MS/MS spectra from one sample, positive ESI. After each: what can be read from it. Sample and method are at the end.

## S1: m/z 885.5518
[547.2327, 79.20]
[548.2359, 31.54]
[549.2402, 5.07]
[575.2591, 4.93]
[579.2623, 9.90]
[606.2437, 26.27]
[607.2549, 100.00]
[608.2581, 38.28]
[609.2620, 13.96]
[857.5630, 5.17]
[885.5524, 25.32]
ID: C55H73N4O6+; most likely C55H72N4O6 as [M+H]+. No structure assigned. Likely class: Tetrapyrroles and derivatives. Observed at 11.4 min.
Possible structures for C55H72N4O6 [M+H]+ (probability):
  30% C=CC1=C(C)C2=NC1=CC1=NC(=C(CC)C1=CO)C=c1[nH]c3c(c1C)C(=O)C(C(=O)OC)C=3C1=NC(=C2)C(C)C1CCC(=O)OCC=C(C)CCCC(C)CCCC(C)CCCC(C)C
  7% C=CC1=C(C)C2=NC1=CC1=NC(=CC3=NC4=C(C5=NC(=C2)C(C)C5CCC(=O)OCC=C(C)CCCC(C)CCCC(C)CCCC(C)C)C(O)(C(=O)OC)C(=O)C4=C3C)C(CC)=C1C
  4% C=CC1=C2C=C3N=C(C=c4[nH]c5c(c4C)C(=O)C(C(=O)OC)C=5C4=NC(=CC(=N2)C1=CO)C(C)C4CCC(=O)OCC=C(C)CCCC(C)CCCC(C)CCCC(C)C)C(CC)=C3C
  59% something else
Peak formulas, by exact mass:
  547.2327 C33H31N4O4+
  579.2623 C34H35N4O5+
  606.2437 C35H34N4O6+•
  607.2549 C35H35N4O6+
  885.5524 precursor

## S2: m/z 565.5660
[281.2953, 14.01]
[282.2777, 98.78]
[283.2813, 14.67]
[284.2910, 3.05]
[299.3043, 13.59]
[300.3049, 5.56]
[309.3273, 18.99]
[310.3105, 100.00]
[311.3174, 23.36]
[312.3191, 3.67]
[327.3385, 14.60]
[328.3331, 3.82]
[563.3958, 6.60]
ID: [M+H]+ of C36H72N2O2; probably N-[2-(hexadecanoylamino)ethyl]octadecanamide, CCCCCCCCCCCCCCCCCC(=O)NCCNC(=O)CCCCCCCCCCCCCCC or a near isomer. Likely class: Fatty Acyls. Observed at 11.4 min.
Possible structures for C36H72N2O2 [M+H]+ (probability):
  73% N-[2-(hexadecanoylamino)ethyl]octadecanamide, CCCCCCCCCCCCCCCCCC(=O)NCCNC(=O)CCCCCCCCCCCCCCC
  27% something else
Peak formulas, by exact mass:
  281.2953 C18H37N2+
  282.2777 C18H36NO+
  299.3043 C18H39N2O+
  309.3273 C20H41N2+
  310.3105 C20H40NO+

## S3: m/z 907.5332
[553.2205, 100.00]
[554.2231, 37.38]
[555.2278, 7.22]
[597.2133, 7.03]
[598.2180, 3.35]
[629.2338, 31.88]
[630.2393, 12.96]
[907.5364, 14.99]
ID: Tentative composition C55H72N4NaO6+. Observed at 11.4 min.
Possible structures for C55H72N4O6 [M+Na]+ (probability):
  13% Pheophytin-b, C=Cc1c(C)c2cc3nc(c4c5[nH]c(cc6nc(cc1[nH]2)C(C=O)=C6CC)c(C)c5C(=O)C4C(=O)OC)C(CCC(=O)OCC=C(C)CCCC(C)CCCC(C)CCCC(C)C)C3C
  87% something else
Peak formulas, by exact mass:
  597.2133 C34H30N4NaO5+
  629.2338 C35H34N4NaO6+
  907.5364 precursor

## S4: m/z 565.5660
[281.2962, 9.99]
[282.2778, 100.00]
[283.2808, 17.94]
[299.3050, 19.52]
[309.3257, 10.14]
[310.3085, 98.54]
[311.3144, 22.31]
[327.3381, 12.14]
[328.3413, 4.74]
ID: [M+H]+ of C36H72N2O2; probably N-[2-(hexadecanoylamino)ethyl]octadecanamide, CCCCCCCCCCCCCCCCCC(=O)NCCNC(=O)CCCCCCCCCCCCCCC or a near isomer. Likely class: Fatty Acyls. Observed at 11.5 min.
Possible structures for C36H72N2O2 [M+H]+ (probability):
  73% N-[2-(hexadecanoylamino)ethyl]octadecanamide, CCCCCCCCCCCCCCCCCC(=O)NCCNC(=O)CCCCCCCCCCCCCCC
  27% something else
Peak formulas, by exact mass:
  281.2962 C18H37N2+
  282.2778 C18H36NO+
  299.3050 C18H39N2O+
  309.3257 C20H41N2+
  327.3381 C20H43N2O+

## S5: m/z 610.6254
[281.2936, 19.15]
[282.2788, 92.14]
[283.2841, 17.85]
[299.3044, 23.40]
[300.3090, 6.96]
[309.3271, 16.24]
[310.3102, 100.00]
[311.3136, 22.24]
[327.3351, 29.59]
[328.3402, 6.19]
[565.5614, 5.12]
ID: Tentative formulas, best first: C38H80N3O2+ 0.11. Observed at 11.5 min.

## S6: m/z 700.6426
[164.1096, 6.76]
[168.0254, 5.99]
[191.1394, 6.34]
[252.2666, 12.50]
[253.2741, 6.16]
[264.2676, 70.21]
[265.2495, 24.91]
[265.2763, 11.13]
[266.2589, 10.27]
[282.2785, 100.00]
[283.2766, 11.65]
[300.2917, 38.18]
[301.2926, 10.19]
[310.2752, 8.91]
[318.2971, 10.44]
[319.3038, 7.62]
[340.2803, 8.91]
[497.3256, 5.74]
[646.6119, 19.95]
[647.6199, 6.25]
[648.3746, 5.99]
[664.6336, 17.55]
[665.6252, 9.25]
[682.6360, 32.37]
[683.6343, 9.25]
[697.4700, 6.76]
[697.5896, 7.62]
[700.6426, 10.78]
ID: C42H86NO6+; most likely C42H85NO6 as [M+H]+. No structure assigned. Likely class: Sphingolipids. Observed at 11.6 min.
Peak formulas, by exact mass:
  264.2676 C18H34N+
  282.2785 C18H36NO+
  310.2752 C19H36NO2+
  646.6119 C42H80NO3+ loss of 3 H2O
  682.6360 C42H84NO5+ loss of H2O
  700.6426 precursor

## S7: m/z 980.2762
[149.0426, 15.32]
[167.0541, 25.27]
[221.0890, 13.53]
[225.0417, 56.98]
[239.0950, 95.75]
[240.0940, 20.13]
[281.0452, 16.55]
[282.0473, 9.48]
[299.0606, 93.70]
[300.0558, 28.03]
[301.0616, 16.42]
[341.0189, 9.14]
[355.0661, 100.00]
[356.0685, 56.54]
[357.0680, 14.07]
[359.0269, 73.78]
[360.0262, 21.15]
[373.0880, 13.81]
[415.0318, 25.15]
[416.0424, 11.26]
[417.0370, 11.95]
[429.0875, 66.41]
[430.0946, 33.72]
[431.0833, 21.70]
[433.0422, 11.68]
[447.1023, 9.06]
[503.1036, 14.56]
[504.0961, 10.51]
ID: Likely siloxane background ion. Observed at 11.8 min.

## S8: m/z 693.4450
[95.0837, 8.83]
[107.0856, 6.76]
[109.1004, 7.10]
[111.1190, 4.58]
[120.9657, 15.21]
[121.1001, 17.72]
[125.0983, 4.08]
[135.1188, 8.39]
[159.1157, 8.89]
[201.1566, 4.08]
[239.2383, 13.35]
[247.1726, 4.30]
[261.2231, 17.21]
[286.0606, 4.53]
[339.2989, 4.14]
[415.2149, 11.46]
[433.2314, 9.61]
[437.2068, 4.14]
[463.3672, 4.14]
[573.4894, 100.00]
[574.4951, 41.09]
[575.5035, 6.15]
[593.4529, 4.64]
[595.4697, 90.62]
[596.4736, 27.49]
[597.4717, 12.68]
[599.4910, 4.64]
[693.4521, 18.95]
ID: Tentative composition C37H67NaO8P+. A better scan would help confirm this. Observed at 11.9 min.

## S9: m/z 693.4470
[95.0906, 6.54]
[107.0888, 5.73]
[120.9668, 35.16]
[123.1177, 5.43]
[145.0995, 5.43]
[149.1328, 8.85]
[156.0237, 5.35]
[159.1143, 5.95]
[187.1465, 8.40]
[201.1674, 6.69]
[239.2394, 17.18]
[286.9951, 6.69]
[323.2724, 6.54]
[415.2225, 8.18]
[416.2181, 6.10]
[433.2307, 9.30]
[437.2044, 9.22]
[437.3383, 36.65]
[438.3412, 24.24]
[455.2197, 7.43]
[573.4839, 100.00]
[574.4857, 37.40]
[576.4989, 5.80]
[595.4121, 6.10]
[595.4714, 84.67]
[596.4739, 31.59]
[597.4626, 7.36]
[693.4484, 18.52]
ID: C37H67NaO8P+; most likely C37H67O8P as [M+Na]+. No structure assigned. Likely class: Glycerophospholipids. Observed at 11.9 min.
Peak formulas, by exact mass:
  123.1177 C9H15+
  149.1328 C11H17+
  433.2307 C19H39NaO7P+
  437.2044 C21H35NaO6P+
  455.2197 C23H36O7P+
  573.4839 C35H66NaO4+
  595.4714 C37H64NaO4+ loss of H3PO4
  693.4484 precursor

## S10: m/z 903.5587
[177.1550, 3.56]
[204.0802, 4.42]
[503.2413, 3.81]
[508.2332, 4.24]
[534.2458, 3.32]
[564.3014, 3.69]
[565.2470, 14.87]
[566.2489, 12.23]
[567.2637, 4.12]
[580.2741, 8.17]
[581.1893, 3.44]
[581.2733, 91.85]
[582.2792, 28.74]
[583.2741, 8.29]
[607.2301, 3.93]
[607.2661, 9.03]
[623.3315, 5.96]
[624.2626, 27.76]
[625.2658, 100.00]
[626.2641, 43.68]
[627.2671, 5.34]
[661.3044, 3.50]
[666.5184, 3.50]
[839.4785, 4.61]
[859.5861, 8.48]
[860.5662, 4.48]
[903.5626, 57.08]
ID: Tentative composition C55H75N4O7+. Observed at 12.0 min.
Possible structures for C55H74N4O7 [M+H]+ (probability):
  16% CCC1=C(C)C2=NC1=CC1=C(C)C3=C(O)C(O)(C(=O)OC)C(=C4NC(=CC5=NC(=C2)C(C(C)=O)=C5C)C(C)C4CCC(=O)OCC=C(C)CCCC(C)CCCC(C)CCCC(C)C)C3=N1
  9% C=Cc1c(C)c2cc3nc(c4c5nc(cc6[nH]c(cc1[nH]2)c(C)c6CC)C(C)=C5C(=O)OC4(O)C(=O)OC)C(CCC(=O)OCC=C(C)CCCC(C)CCCC(C)CCCC(C)C)C3C
  75% something else
Peak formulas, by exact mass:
  204.0802 C15H10N+
  508.2332 C29H34NO7+
  565.2470 C33H33N4O5+
  566.2489 C33H34N4O5+•
  581.2733 C34H37N4O5+
  607.2661 C38H39O7+
  625.2658 C35H37N4O7+
  903.5626 precursor

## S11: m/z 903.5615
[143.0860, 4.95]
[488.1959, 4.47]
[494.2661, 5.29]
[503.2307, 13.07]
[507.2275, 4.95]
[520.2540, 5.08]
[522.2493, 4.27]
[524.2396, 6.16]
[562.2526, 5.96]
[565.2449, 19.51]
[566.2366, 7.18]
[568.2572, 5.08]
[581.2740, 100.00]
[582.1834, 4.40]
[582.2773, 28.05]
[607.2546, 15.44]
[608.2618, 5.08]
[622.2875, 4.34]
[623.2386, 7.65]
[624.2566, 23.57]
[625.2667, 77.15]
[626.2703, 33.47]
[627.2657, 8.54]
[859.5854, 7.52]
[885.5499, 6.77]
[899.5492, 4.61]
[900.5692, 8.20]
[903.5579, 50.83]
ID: Tentative composition C55H75N4O7+. Observed at 12.0 min.
Possible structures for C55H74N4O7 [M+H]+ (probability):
  16% CCC1=C(C)C2=NC1=CC1=C(C)C3=C(O)C(O)(C(=O)OC)C(=C4NC(=CC5=NC(=C2)C(C(C)=O)=C5C)C(C)C4CCC(=O)OCC=C(C)CCCC(C)CCCC(C)CCCC(C)C)C3=N1
  9% C=Cc1c(C)c2cc3nc(c4c5nc(cc6[nH]c(cc1[nH]2)c(C)c6CC)C(C)=C5C(=O)OC4(O)C(=O)OC)C(CCC(=O)OCC=C(C)CCCC(C)CCCC(C)CCCC(C)C)C3C
  75% something else
Peak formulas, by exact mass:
  143.0860 C11H11+
  488.1959 C31H26N3O3+
  507.2275 C32H31N2O4+
  522.2493 C30H36NO7+
  524.2396 C28H34N3O7+
  562.2526 C31H36N3O7+
  565.2449 C33H33N4O5+
  581.2740 C34H37N4O5+
  607.2546 C35H35N4O6+
  608.2618 C37H38NO7+
  622.2875 C37H40N3O6+
  624.2566 C35H36N4O7+•
  625.2667 C35H37N4O7+
  885.5499 C55H73N4O6+ loss of H2O
  903.5579 precursor

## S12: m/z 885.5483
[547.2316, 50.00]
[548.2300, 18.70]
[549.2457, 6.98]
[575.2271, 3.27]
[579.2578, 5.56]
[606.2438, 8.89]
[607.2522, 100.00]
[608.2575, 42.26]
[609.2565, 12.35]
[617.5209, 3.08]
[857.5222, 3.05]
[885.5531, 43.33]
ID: C55H73N4O6+; most likely C55H72N4O6 as [M+H]+. No structure assigned. Likely class: Tetrapyrroles and derivatives. Observed at 12.1 min.
Possible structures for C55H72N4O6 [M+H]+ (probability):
  30% C=CC1=C(C)C2=NC1=CC1=NC(=C(CC)C1=CO)C=c1[nH]c3c(c1C)C(=O)C(C(=O)OC)C=3C1=NC(=C2)C(C)C1CCC(=O)OCC=C(C)CCCC(C)CCCC(C)CCCC(C)C
  7% C=CC1=C(C)C2=NC1=CC1=NC(=CC3=NC4=C(C5=NC(=C2)C(C)C5CCC(=O)OCC=C(C)CCCC(C)CCCC(C)CCCC(C)C)C(O)(C(=O)OC)C(=O)C4=C3C)C(CC)=C1C
  4% C=CC1=C2C=C3N=C(C=c4[nH]c5c(c4C)C(=O)C(C(=O)OC)C=5C4=NC(=CC(=N2)C1=CO)C(C)C4CCC(=O)OCC=C(C)CCCC(C)CCCC(C)CCCC(C)C)C(CC)=C3C
  59% something else
Peak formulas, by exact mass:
  547.2316 C33H31N4O4+
  548.2300 C34H32N2O5+•
  579.2578 C34H35N4O5+
  607.2522 C35H35N4O6+
  885.5531 precursor

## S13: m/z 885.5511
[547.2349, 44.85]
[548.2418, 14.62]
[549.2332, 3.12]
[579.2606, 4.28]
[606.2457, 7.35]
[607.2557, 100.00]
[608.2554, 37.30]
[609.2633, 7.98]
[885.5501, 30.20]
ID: C55H73N4O6+; most likely C55H72N4O6 as [M+H]+. No structure assigned. Likely class: Tetrapyrroles and derivatives. Observed at 12.1 min.
Possible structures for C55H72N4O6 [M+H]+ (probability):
  30% C=CC1=C(C)C2=NC1=CC1=NC(=C(CC)C1=CO)C=c1[nH]c3c(c1C)C(=O)C(C(=O)OC)C=3C1=NC(=C2)C(C)C1CCC(=O)OCC=C(C)CCCC(C)CCCC(C)CCCC(C)C
  7% C=CC1=C(C)C2=NC1=CC1=NC(=CC3=NC4=C(C5=NC(=C2)C(C)C5CCC(=O)OCC=C(C)CCCC(C)CCCC(C)CCCC(C)C)C(O)(C(=O)OC)C(=O)C4=C3C)C(CC)=C1C
  4% C=CC1=C2C=C3N=C(C=c4[nH]c5c(c4C)C(=O)C(C(=O)OC)C=5C4=NC(=CC(=N2)C1=CO)C(C)C4CCC(=O)OCC=C(C)CCCC(C)CCCC(C)CCCC(C)C)C(CC)=C3C
  59% something else
Peak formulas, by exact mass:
  547.2349 C33H31N4O4+
  548.2418 C35H34NO5+
  579.2606 C34H35N4O5+
  607.2557 C35H35N4O6+
  885.5501 precursor

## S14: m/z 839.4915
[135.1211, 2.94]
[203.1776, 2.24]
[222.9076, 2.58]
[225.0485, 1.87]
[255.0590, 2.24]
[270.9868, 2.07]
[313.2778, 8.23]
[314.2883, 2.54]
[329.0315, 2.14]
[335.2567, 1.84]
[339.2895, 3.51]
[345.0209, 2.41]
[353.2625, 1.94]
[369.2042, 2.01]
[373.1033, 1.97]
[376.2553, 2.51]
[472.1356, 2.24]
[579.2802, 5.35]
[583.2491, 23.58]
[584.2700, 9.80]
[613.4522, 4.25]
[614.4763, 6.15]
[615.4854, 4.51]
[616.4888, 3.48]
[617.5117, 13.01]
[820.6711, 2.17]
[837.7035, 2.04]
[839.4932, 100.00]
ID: Tentative composition C46H72NaO12+. Observed at 12.1 min.
Peak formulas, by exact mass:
  339.2895 C21H39O3+
  345.0209 C14H10NaO9+
  579.2802 C30H43O11+
  583.2491 C30H40NaO10+
  613.4522 C31H65O11+
  615.4854 C35H67O8+
  839.4932 precursor

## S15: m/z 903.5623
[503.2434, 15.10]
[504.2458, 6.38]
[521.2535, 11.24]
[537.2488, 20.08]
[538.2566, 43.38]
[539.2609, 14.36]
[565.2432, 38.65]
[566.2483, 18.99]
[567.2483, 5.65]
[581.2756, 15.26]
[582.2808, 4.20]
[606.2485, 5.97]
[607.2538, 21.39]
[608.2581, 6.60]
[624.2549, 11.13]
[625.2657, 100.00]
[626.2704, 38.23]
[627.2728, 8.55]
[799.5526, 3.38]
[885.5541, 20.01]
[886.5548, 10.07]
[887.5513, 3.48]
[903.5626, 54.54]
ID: Tentative composition C55H75N4O7+. Another ion of the same compound would help confirm this. Observed at 12.1 min.
Peak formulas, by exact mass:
  537.2488 C32H33N4O4+
  565.2432 C33H33N4O5+
  581.2756 C34H37N4O5+
  606.2485 C37H36NO7+
  607.2538 C35H35N4O6+
  624.2549 C35H36N4O7+•
  625.2657 C35H37N4O7+
  885.5541 C55H73N4O6+ loss of H2O
  886.5548 C55H74N4O6+•
  903.5626 precursor

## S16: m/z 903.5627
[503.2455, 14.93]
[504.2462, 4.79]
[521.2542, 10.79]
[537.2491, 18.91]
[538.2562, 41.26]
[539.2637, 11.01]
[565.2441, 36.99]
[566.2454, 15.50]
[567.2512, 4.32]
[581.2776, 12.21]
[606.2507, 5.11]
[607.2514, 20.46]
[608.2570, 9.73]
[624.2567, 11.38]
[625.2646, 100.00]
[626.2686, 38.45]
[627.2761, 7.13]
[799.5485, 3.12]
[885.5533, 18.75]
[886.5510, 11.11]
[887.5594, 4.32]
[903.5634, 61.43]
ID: [M+H]+ of C55H74N4O7; a weak lead is C=Cc1c(C)c2cc3nc(c4c5nc(cc6[nH]c(cc1[nH]2)c(C)c6CC)C(C)=C5C(=O)OC4(O)C(=O)OC)C(CCC(=O)OCC=C(C)CCCC(C)CCCC(C)CCCC(C)C)C3C or something close to it. A better scan would help confirm this. Observed at 12.2 min.
Possible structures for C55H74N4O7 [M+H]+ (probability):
  57% C=Cc1c(C)c2cc3nc(c4c5nc(cc6[nH]c(cc1[nH]2)c(C)c6CC)C(C)=C5C(=O)OC4(O)C(=O)OC)C(CCC(=O)OCC=C(C)CCCC(C)CCCC(C)CCCC(C)C)C3C
  43% something else
Peak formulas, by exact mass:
  537.2491 C32H33N4O4+
  539.2637 C32H35N4O4+
  565.2441 C33H33N4O5+
  581.2776 C34H37N4O5+
  606.2507 C37H36NO7+
  607.2514 C35H35N4O6+
  624.2567 C35H36N4O7+•
  625.2646 C35H37N4O7+
  885.5533 C55H73N4O6+ loss of H2O
  903.5634 precursor

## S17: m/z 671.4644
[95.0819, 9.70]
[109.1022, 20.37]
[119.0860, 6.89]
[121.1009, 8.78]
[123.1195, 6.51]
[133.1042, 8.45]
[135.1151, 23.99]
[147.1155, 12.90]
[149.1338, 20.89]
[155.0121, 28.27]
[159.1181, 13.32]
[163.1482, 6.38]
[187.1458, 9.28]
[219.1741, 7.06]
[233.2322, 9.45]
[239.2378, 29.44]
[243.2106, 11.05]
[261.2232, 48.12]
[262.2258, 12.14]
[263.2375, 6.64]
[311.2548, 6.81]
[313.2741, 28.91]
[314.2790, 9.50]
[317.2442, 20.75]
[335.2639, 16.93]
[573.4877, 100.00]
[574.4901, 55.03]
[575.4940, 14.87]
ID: The ion is C37H68O8P+. Another ion of the same compound would help confirm this. Observed at 12.2 min.

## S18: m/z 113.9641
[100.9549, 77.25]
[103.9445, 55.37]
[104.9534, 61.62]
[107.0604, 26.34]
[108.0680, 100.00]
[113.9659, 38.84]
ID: Likely inorganic or metal-containing ion. A better scan would help confirm this. Observed at 12.5 min.

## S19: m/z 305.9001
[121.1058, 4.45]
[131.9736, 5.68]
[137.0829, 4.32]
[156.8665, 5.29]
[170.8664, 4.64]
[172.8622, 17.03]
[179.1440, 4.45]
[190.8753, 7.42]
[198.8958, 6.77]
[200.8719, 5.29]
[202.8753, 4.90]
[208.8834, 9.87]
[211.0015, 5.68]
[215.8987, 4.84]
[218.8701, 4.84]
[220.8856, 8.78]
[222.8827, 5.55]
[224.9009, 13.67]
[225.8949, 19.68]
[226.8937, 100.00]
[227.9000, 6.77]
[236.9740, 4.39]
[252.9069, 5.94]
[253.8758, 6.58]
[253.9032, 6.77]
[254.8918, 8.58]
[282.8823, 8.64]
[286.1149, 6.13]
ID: Likely inorganic or metal-containing ion. Observed at 12.5 min.

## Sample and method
Sample origin: Atta texana
Acquired on: maXis
Run details: extract: dichloromethane-methanol (2:1); method: C18 reversed phase LC, maXis Q-TOF, ESI positive; material: fungus garden; setting: fungus garden layer A
Title: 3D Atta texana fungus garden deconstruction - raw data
Tags: Atta texana, Fungus-growing Atta texana
Repository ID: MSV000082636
